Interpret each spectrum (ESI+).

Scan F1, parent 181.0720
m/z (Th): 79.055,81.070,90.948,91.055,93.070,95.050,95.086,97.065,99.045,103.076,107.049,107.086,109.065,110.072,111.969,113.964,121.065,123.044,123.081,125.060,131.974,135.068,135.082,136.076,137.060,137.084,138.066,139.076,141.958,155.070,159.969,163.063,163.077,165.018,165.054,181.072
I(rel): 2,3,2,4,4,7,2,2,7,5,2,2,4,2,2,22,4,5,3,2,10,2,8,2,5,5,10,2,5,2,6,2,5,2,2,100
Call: Tentative composition C7H9N4O2+. It comes off at 0.7 min.

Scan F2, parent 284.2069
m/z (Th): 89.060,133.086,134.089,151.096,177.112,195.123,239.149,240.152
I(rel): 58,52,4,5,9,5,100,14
assignment: C4H9O2+,-,-,C6H15O4+,-,C8H19O5+,C10H23O6+,-
Call: Tentatively 3,6,9,12,15-Pentaoxaheptadecan-1-ol, CCOCCOCCOCCOCCOCCO (C12H26O6, [M+NH4]+). Likely class: Organooxygen compounds. Confidence 0.55. It comes off at 0.8 min.
Structure candidates for C12H26O6 [M+NH4]+, most likely first: 3,6,9,12,15-Pentaoxaheptadecan-1-ol, CCOCCOCCOCCOCCOCCO: 55%; none of these: 45%

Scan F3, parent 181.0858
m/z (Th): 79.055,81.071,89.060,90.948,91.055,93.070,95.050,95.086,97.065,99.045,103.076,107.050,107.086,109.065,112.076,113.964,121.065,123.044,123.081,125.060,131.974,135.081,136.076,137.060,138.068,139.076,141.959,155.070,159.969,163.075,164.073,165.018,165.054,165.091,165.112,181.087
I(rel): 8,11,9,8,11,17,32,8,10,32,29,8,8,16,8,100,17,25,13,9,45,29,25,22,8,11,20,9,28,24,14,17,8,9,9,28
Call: Tentative composition C10H13O3+. It comes off at 0.8 min.

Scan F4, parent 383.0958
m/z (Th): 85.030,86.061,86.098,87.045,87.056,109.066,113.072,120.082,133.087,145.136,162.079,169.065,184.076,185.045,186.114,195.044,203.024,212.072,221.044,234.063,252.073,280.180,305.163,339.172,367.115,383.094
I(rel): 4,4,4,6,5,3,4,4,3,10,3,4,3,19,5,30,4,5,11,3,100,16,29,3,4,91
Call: Tentative composition C15H20NaO10+. A better scan would help confirm this. Much of the strong signal is not assigned to this ion. It comes off at 0.8 min.

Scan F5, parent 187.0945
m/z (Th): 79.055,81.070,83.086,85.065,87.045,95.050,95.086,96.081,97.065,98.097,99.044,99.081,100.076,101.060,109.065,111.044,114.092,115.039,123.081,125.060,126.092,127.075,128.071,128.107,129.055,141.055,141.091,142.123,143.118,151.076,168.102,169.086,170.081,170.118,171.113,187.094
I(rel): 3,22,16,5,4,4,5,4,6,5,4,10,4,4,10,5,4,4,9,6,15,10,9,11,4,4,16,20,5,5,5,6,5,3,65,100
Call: Low-mass fragments fit 115.039 C5H7O3+, 96.081 C6H10N+. No confident formula. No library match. It comes off at 0.8 min.

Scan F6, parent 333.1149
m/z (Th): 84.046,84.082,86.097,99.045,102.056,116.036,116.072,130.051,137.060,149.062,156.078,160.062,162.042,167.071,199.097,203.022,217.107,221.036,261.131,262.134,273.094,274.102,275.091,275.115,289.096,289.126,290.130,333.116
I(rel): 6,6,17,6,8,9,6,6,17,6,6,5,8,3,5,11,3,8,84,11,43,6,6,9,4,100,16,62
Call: Neutral losses: CO2 to 289.126, C2H4O2 to 273.094. Low-mass fragments fit 86.097 C5H12N+. Possible markers: 86.097 (leucine or isoleucine immonium). No confident formula. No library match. It comes off at 0.8 min.

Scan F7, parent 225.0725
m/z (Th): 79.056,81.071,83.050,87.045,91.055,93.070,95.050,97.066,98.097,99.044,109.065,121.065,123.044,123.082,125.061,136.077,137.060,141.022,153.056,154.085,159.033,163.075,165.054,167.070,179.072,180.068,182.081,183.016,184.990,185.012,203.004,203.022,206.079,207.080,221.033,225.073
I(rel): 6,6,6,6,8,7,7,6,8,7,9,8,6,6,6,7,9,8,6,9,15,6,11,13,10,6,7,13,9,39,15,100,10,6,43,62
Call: Tentative composition C9H14NaO5+. This ion alone may not settle the call. Much of the strong signal is not assigned to this ion. It comes off at 0.8 min.

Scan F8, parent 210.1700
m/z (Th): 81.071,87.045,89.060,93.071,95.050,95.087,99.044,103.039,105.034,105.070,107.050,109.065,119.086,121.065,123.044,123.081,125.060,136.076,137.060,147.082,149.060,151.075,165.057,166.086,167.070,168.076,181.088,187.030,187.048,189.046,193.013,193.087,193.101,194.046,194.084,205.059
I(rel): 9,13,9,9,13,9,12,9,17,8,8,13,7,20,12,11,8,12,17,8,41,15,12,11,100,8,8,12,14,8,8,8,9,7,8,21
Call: No confident formula. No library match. It comes off at 0.8 min.

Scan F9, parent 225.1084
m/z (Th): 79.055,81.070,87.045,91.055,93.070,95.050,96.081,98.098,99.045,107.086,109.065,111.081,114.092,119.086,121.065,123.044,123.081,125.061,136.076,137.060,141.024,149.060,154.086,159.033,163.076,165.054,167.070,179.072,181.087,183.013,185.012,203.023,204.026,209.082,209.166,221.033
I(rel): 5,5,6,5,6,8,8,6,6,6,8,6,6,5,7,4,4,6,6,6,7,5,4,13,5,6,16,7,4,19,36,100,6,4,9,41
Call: Low-mass fragments fit 99.045 C5H7O2+, 87.045 C4H7O2+, 81.070 C6H9+. No confident formula. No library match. It comes off at 0.8 min.

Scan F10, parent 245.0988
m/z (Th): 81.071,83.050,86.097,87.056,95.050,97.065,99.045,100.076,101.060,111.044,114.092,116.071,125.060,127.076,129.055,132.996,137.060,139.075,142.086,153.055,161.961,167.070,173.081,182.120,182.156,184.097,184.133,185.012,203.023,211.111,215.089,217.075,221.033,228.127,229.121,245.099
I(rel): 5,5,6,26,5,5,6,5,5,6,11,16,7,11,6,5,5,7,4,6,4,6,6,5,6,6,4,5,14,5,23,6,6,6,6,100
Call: Neutral losses: CH2O to 215.089, H2S to 211.111. Low-mass fragments fit 101.060 C5H9O2+, 95.050 C6H7O+, 83.050 C5H7O+, 81.071 C6H9+. No confident formula. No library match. It comes off at 0.8 min.

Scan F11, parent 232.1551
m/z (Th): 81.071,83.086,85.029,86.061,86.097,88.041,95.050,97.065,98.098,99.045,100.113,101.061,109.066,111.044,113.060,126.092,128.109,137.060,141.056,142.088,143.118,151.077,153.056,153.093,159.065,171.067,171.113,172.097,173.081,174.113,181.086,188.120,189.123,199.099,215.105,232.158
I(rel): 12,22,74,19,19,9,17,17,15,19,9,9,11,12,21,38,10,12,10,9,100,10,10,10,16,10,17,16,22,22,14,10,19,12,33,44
assignment: C6H9+,C6H11+,C4H5O2+,C4H8NO+,C5H12N+,-,C6H7O+,C6H9O+,-,C5H7O2+,-,-,-,C6H7O2+,C6H9O2+,C7H12NO+,-,C8H9O2+,-,-,-,-,-,-,C7H11O4+,-,-,C8H14NO3+,C8H13O4+,C8H16NO3+,-,-,-,-,-,C11H22NO4+ precursor
Call: Tentative composition C11H22NO4+. A better scan would help confirm this. Confidence 0.89. It comes off at 0.8 min.

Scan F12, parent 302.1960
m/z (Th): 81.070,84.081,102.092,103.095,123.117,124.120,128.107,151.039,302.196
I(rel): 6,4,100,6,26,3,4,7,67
assignment: C6H9+,C5H10N+,C5H12NO+,-,C9H15+,-,-,C8H7O3+,C15H28NO5+ precursor
Call: Tentatively CC1(C)CC(OC(=O)CCC(=O)O)CC(C)(C)N1CCO (C15H27NO5, [M+H]+). Confidence 0.65. It comes off at 0.8 min.
Structure candidates for C15H27NO5 [M+H]+, most likely first: CC1(C)CC(OC(=O)CCC(=O)O)CC(C)(C)N1CCO: 65%; CC1(C)CC(O)CC(C)(C)N1CCOC(=O)CCC(=O)O: 5%; CCON1C(C)(C)CC(OC(=O)CCC(=O)O)CC1(C)C: 4%; CC(O)N1C(C)(C)CC(OC(=O)CCC(=O)O)CC1(C)C: 3%; none of these: 23%

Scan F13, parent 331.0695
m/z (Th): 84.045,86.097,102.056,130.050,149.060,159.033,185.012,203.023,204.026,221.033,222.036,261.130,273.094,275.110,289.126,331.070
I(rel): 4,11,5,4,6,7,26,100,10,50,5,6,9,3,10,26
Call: Neutral losses: C6H10O4 to 185.012. Low-mass fragments fit 102.056 C4H8NO2+, 86.097 C5H12N+. Ranked ion formulas (unconfirmed): C12H16N2O7P+ (score 0.19, explains 77%). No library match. It comes off at 0.8 min.

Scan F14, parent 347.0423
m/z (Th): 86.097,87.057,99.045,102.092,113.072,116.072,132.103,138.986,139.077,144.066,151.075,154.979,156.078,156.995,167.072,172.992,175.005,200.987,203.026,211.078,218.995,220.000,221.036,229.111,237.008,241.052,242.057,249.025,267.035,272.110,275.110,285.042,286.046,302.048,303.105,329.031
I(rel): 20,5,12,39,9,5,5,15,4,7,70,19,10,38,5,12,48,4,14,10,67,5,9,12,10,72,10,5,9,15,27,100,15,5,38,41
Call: Neutral losses: H2O to 329.031. Low-mass fragments fit 144.066 C6H10NO3+, 102.092 C5H12NO+, 99.045 C5H7O2+, 86.097 C5H12N+. Possible markers: 86.097 (leucine or isoleucine immonium). No confident formula. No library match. It comes off at 0.9 min.

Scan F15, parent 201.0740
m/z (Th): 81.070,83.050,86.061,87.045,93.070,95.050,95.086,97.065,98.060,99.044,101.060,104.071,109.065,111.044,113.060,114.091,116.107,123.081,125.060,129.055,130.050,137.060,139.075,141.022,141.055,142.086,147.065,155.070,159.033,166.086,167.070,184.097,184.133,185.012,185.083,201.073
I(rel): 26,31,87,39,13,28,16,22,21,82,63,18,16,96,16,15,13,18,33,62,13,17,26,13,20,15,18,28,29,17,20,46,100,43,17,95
assignment: C6H9+,C5H7O+,-,C4H7O2+,C7H9+,C6H7O+,-,C6H9O+,-,C5H7O2+,C5H9O2+,-,C7H9O+,C6H7O2+,C6H9O2+,-,-,-,C7H9O2+,C6H9O3+,-,-,-,-,C7H9O3+,-,C6H11O4+,-,-,-,-,-,-,-,-,C7H14NaO5+ precursor
Call: Tentative composition C7H14NaO5+. The call may need more than this one scan. Confidence 0.73. It comes off at 0.9 min.

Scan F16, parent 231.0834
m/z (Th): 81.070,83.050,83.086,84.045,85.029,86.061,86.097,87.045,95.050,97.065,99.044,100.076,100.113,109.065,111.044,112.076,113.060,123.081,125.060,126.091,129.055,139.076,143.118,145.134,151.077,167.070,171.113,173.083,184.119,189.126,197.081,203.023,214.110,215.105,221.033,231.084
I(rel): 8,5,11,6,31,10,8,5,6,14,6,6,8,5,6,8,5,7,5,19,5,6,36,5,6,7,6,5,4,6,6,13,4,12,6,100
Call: Low-mass fragments fit 95.050 C6H7O+, 87.045 C4H7O2+, 81.070 C6H9+. No confident formula. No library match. It comes off at 0.9 min.

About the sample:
Listed for the study as a whole: Homo sapiens, environmental samples
Acquired on: Orbitrap (Q-Exactive)
Study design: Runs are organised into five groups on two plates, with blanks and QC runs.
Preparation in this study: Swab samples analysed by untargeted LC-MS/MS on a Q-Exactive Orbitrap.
Sample: material: swab
MassIVE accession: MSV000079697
